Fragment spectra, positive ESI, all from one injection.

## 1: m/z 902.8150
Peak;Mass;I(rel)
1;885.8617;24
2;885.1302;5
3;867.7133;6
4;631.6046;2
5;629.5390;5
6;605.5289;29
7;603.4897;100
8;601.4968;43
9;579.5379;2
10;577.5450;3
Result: Tentative composition C57H108NO6+. A better scan would help confirm this. It comes off at 28.3 min.

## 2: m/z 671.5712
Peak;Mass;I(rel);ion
1;671.5730;100;C45H76NaO2+ (precursor)
2;369.3511;16;C27H45+
3;303.2289;96;C18H32NaO2+
4;175.1477;3;
5;161.1323;5;C12H17+
6;149.1324;3;
7;147.1166;4;C11H15+
8;135.1166;3;
9;109.1008;2;
Result: Tentatively the lipid CE 18:2 (C45H76O2, [M+Na]+). It comes off at 28.3 min.

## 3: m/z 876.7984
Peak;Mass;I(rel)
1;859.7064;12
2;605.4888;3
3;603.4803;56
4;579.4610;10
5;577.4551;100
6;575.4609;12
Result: Tentative composition C55H106NO6+. A better scan would help confirm this. Much of the strong signal is not assigned to this ion. It comes off at 28.2 min.

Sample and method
Mass spectrometer: LTQ Velos ETD
Preparation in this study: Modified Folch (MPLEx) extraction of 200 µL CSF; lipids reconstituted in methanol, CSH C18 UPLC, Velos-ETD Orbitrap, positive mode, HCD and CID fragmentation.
Method: lipidomics LC-MS/MS positive mode
Run type: pooled QC
Project: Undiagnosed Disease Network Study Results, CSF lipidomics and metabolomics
